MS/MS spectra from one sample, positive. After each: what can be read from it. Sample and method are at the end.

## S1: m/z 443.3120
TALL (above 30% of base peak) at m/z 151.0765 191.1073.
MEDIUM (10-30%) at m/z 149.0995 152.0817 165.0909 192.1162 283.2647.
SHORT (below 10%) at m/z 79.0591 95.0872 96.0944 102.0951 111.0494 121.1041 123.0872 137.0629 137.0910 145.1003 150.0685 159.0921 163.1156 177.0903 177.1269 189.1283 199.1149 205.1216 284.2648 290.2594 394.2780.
[M+H]+ of C28H42O4; a weak lead is CC(=CCCC1(C)CCc2c(C)c(O)cc(C)c2O1)CCC=C(C)CCCC(C)C(=O)O or something close to it. Likely class: Prenol lipids. Elutes at 8.1 min.
Structure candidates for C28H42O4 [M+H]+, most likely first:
0.08 CC(=CCCC1(C)CCc2c(C)c(O)cc(C)c2O1)CCC=C(C)CCCC(C)C(=O)O
0.08 COc1cc(C)c2c(c1)CCC(C)(CCC=C(C)CCC=C(C)CCCC(C)C(=O)O)O2
0.07 CC(=CCCC1(C)CCc2cc(O)c(C)c(C)c2O1)CCC=C(C)CCCC(C)C(=O)O (in silico)
0.04 COC(=O)C(C)CCCC(C)=CCCC(C)=CCCC1(C)CCc2cc(O)cc(C)c2O1
0.73 something else
Fragment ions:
151.0765: C9H11O2+
165.0909: C10H13O2+
177.0903: C11H13O2+
177.1269: C12H17O+
191.1073: C12H15O2+
192.1162: C12H16O2+•
205.1216: C13H17O2+
283.2647: C18H35O2+

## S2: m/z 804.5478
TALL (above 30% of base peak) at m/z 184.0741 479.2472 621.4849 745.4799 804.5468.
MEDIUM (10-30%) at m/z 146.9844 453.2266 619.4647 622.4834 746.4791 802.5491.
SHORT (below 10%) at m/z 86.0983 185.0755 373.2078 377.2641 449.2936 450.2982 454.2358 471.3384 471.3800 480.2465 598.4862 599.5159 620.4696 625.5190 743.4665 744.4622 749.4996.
C46H79NO8P+; most likely C46H78NO8P as [M+H]+. No structure assigned. Likely class: Glycerophospholipids. Elutes at 8.2 min.
Fragment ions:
146.9844: C4H4O4P+
184.0741: C5H15NO4P+
453.2266: C23H36NO6P+•
454.2358: C23H37NO6P+
479.2472: C25H38NO6P+•
598.4862: C38H64NO4+
619.4647: C40H61NO4+•
745.4799: C43H70O8P+ (loss of C3H9N)
746.4791: C42H69NO8P+ (loss of C4H10)
804.5468: C46H79NO8P+ precursor

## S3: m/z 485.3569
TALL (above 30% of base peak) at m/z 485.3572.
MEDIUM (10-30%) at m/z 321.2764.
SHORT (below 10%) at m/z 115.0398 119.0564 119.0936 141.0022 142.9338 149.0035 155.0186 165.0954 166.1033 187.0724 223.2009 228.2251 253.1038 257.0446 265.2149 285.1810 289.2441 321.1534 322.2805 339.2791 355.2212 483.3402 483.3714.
C29H50NaO4+; most likely C29H50O4 as [M+Na]+. No structure assigned. Likely class: Prenol lipids. Another ion of the same compound would help confirm this. Elutes at 8.3 min.
Fragment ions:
115.0398: C5H7O3+
187.0724: C10H12NaO2+
285.1810: C17H26NaO2+
321.2764: C19H38NaO2+
485.3572: C29H50NaO4+ precursor

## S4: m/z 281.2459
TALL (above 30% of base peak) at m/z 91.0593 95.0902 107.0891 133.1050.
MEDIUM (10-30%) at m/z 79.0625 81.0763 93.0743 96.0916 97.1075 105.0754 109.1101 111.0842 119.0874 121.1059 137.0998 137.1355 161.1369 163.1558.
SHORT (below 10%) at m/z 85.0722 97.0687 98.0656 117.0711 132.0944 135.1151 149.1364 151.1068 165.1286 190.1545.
Composition C18H33O2+; not identified further. Much of the strong signal is not assigned to this ion. Elutes at 8.4 min.

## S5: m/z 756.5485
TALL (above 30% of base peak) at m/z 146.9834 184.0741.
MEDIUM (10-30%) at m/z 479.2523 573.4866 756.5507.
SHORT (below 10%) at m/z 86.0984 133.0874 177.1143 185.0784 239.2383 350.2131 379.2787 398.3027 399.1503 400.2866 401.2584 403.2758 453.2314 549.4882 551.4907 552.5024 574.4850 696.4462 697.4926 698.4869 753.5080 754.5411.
C42H79NO8P+; most likely C42H78NO8P as [M+H]+. No structure assigned. Likely class: Glycerophospholipids. Elutes at 8.4 min.
Fragment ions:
146.9834: C4H4O4P+
184.0741: C5H15NO4P+
400.2866: C25H38NO3+
573.4866: C37H65O4+
574.4850: C36H64NO4+
756.5507: C42H79NO8P+ precursor

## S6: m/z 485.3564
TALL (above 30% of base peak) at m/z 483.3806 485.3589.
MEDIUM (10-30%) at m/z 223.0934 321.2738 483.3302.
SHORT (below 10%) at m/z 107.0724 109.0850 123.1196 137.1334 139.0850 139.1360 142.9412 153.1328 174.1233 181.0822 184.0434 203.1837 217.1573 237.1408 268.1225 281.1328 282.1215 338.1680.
Fragments with one fitting formula: 174.1233 C7H16N3O2+, 137.1334 C10H17+. Formula: undetermined. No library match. Elutes at 8.4 min.

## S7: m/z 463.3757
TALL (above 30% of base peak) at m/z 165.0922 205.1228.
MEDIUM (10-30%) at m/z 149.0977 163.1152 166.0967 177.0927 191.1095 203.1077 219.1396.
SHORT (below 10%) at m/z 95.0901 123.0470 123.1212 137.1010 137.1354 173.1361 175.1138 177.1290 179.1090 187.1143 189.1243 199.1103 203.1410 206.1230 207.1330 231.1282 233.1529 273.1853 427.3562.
C29H51O4+; most likely C29H50O4 as [M+H]+. No structure assigned. This scan alone may not settle the call. Elutes at 8.6 min.
Fragment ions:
165.0922: C10H13O2+
203.1077: C13H15O2+
205.1228: C13H17O2+
219.1396: C14H19O2+
233.1529: C15H21O2+
427.3562: C29H47O2+ (loss of 2 H2O)

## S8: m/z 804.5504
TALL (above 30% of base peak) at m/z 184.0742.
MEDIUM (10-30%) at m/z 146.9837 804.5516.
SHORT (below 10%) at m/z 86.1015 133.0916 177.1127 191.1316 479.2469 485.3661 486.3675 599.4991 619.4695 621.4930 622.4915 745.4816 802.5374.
Likely the lipid PC 38:7 (C46H78NO8P, [M+H]+). Elutes at 8.6 min.
Fragment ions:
146.9837: C4H4O4P+
184.0742: C5H15NO4P+
745.4816: C43H70O8P+ (loss of C3H9N)
804.5516: C46H79NO8P+ precursor

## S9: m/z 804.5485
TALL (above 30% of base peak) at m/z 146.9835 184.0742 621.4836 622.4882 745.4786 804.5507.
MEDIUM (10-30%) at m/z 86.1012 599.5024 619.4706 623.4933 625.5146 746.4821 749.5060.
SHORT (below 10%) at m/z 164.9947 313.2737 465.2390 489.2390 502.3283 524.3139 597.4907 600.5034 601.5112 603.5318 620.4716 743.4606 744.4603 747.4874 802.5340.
C44H80NNaO8P+; most likely C44H80NO8P as [M+Na]+. No structure assigned. Likely class: Glycerophospholipids. Elutes at 8.7 min.
Fragment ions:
146.9835: C4H4O4P+
745.4786: C41H71NaO8P+ (loss of C3H9N)
749.5060: C41H75NaO8P+ (loss of C3H5N)
804.5507: C44H80NNaO8P+ precursor

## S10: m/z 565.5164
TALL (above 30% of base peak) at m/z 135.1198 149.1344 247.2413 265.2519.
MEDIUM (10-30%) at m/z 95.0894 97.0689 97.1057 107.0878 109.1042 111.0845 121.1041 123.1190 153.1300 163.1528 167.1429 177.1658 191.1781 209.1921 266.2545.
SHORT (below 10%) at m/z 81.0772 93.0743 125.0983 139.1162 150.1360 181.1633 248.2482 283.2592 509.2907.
Composition C36H69O4+; not identified further. This scan alone may not settle the call. Much of the strong signal is not assigned to this ion. Elutes at 8.8 min.

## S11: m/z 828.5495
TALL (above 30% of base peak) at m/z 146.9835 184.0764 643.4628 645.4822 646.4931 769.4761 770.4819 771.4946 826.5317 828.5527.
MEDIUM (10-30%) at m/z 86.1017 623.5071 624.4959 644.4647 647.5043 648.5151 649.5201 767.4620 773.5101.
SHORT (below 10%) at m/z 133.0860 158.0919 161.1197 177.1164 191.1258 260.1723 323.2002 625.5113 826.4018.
Tentatively the lipid PC 38:6 (C46H80NO8P, [M+Na]+). Elutes at 8.9 min.
Fragment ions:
146.9835: C4H4O4P+
184.0764: C12H10NO+
769.4761: C43H71NaO8P+ (loss of C3H9N)
771.4946: C43H73NaO8P+ (loss of C3H7N)
828.5527: C46H80NNaO8P+ precursor

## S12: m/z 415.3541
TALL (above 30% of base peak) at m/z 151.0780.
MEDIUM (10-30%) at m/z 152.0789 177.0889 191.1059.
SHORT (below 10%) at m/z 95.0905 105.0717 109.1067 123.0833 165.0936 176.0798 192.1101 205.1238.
Tentative composition C28H47O2+. This scan alone may not settle the call. Much of the strong signal is not assigned to this ion. Elutes at 9.0 min.

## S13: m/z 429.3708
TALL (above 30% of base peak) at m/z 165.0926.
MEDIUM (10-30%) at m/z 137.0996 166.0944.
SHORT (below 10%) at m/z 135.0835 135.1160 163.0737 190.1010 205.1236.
Tentative composition C29H49O2+. This scan alone may not settle the call. Elutes at 9.3 min.

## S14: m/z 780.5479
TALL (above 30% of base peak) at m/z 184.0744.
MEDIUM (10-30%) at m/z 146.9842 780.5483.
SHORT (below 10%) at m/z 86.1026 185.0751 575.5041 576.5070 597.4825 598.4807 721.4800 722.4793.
Tentative composition C42H80NNaO8P+. Likely class: Glycerophospholipids. Elutes at 9.4 min.
Fragment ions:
146.9842: C4H4O4P+
721.4800: C39H71NaO8P+ (loss of C3H9N)
780.5483: C42H80NNaO8P+ precursor

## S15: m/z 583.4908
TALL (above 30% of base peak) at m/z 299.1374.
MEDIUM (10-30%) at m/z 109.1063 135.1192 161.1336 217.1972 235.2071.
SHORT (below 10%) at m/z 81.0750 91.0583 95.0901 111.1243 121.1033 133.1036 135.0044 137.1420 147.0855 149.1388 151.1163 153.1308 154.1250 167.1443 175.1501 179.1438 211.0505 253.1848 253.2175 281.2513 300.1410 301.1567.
Fragments with one fitting formula: 167.1443 C11H19O+, 161.1336 C12H17+, 149.1388 C5H17N4O+. Formula: undetermined. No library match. Elutes at 9.4 min.

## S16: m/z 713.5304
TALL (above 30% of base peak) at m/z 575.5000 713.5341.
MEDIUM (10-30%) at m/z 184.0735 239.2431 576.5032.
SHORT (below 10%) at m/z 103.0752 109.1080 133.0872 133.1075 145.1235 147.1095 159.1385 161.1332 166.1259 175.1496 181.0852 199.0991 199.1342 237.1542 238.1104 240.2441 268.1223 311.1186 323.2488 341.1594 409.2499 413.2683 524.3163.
Fragments with one fitting formula: 161.1332 C12H17+, 145.1235 C8H17O2+. Formula: undetermined. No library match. Elutes at 9.5 min.

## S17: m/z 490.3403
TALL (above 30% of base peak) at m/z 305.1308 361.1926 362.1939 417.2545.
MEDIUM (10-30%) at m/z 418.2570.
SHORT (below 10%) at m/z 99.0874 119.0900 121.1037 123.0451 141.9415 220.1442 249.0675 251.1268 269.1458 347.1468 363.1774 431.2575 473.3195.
Tentative composition C29H49NO3P+. Elutes at 9.6 min.
Structure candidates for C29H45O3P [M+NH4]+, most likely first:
0.24 CC(C)(C)c1ccc(OP(C)(=O)Oc2ccc(C(C)(C)C)cc2C(C)(C)C)c(C(C)(C)C)c1
0.07 bis(2,4-ditert-butylphenyl) methyl phosphite, COP(Oc1ccc(C(C)(C)C)cc1C(C)(C)C)Oc1ccc(C(C)(C)C)cc1C(C)(C)C
0.69 something else
Fragment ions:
249.0675: C13H14O3P+
305.1308: C17H22O3P+
361.1926: C21H30O3P+
417.2545: C25H38O3P+ (loss of C4H11N)
473.3195: C29H46O3P+ (loss of NH3)

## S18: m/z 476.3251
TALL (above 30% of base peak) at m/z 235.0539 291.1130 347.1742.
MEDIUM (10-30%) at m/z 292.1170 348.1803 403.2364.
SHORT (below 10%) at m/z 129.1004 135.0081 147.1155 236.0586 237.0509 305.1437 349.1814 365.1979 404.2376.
C30H42N3O2+; most likely C30H41N3O2 as [M+H]+. No structure assigned. This scan alone may not settle the call. Elutes at 9.7 min.
Structure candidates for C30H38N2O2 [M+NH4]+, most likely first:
0.13 Elacestrant, CCNCCc1ccc(CN(CC)c2cc(OC)ccc2C2CCc3cc(O)ccc3C2)cc1
0.87 something else
Fragment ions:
291.1130: C18H15N2O2+
347.1742: C22H23N2O2+
403.2364: C26H31N2O2+ (loss of C4H11N)

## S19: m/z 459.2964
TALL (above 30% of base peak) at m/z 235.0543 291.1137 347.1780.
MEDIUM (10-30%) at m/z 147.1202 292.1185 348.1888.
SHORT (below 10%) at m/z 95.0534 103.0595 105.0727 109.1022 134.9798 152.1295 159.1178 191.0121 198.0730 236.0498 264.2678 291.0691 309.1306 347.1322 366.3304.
Formula: undetermined. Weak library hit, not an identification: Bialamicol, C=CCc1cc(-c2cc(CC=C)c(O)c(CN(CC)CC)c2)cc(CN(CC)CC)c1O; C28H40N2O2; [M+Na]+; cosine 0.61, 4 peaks. Elutes at 9.7 min.

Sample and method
Sample origin: Mus musculus
Instrument: maXis 4G
Study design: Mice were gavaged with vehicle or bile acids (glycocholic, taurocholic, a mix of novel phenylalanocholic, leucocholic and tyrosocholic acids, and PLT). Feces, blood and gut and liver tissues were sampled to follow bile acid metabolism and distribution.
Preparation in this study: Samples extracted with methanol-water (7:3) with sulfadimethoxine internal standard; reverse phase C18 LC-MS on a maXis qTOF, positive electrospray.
Material: caecum
Extract: methanol-water (7:3)
Treatment: taurocholic acid gavage
Project: Bile acids gavage experiment
Tags: bile acids, mice
